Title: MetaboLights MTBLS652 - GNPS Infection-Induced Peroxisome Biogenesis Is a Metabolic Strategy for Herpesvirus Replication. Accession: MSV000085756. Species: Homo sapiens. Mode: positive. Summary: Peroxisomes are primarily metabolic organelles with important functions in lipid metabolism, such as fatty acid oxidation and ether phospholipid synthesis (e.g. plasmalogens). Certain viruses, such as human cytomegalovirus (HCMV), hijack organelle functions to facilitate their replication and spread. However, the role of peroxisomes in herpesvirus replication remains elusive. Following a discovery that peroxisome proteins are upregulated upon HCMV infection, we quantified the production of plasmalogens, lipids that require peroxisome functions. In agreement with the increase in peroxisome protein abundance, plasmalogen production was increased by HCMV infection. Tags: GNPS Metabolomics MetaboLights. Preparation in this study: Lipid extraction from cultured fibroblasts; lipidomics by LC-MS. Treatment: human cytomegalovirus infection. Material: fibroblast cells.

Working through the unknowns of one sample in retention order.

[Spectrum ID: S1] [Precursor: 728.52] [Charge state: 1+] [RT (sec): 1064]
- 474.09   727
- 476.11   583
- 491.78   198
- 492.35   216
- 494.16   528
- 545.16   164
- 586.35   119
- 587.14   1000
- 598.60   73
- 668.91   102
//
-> Best ion formula, uncertain: C40H75NO8P+.

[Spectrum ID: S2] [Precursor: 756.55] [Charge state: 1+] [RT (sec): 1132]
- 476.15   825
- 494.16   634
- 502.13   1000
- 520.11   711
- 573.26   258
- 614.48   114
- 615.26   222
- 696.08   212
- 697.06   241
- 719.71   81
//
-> Best ion formula, uncertain: C42H79NO8P+.

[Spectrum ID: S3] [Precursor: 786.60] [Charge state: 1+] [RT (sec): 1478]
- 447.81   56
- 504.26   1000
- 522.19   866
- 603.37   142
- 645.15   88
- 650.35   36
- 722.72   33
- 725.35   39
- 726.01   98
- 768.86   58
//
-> Best ion formula, uncertain: C44H85NO8P+.

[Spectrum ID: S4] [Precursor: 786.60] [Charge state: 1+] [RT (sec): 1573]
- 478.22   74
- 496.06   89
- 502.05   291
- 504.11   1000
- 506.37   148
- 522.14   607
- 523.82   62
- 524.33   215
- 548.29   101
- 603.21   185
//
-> Best ion formula, uncertain: C44H85NO8P+.

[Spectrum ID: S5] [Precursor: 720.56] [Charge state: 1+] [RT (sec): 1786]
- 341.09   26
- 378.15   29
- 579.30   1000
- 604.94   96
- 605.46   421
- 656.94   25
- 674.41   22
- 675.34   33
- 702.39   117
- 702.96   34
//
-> Best ion formula, uncertain: C39H79NO8P+.

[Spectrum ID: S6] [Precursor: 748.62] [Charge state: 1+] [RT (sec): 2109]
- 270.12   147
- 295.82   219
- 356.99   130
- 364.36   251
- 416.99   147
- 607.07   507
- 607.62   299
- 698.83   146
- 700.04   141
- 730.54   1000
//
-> Best ion formula, uncertain: C42H87NO7P+. This scan alone may not settle the call.

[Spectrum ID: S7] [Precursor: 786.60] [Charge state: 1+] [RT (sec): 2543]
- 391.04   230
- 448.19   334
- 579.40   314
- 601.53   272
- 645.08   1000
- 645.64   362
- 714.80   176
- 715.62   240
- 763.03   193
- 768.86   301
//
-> Best ion formula, uncertain: C44H85NO8P+.

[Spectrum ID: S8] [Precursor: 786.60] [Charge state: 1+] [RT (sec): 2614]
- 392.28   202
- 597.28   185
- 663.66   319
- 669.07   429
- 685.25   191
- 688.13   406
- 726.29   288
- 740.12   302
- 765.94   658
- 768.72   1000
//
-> Best ion formula, uncertain: C44H85NO8P+.
